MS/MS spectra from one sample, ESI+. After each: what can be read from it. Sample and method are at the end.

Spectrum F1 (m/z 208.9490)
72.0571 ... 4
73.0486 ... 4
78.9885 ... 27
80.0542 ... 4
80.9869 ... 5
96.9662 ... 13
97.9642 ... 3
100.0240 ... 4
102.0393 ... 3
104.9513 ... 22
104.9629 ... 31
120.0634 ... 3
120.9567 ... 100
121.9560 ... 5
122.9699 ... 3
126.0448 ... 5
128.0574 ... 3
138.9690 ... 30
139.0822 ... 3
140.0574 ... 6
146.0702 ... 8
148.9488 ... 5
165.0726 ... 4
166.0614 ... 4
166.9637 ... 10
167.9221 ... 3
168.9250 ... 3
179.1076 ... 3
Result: Reads as inorganic or metal-containing ion. Retention 3.2 min.

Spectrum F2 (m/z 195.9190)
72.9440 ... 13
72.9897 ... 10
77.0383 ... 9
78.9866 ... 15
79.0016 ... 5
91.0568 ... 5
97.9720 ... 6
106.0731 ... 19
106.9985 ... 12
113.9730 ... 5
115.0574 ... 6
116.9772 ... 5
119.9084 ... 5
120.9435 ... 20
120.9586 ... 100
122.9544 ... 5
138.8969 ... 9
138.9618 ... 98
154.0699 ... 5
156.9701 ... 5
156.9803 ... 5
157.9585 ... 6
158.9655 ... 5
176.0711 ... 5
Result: Reads as inorganic or metal-containing ion. Retention 3.2 min.

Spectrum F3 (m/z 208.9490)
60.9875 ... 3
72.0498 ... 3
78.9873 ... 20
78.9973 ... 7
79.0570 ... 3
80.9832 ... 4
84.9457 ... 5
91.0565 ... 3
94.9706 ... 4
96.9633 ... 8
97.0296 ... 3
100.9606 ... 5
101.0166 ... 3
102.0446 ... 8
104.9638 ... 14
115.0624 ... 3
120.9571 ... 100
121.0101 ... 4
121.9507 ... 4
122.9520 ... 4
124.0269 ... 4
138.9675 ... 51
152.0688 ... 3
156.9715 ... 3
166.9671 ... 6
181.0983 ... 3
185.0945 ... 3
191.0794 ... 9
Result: Reads as inorganic or metal-containing ion. Retention 3.2 min.

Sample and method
Organism: Rhizoctonia solani
Acquired on: Xevo G2 Q-Tof
Preparation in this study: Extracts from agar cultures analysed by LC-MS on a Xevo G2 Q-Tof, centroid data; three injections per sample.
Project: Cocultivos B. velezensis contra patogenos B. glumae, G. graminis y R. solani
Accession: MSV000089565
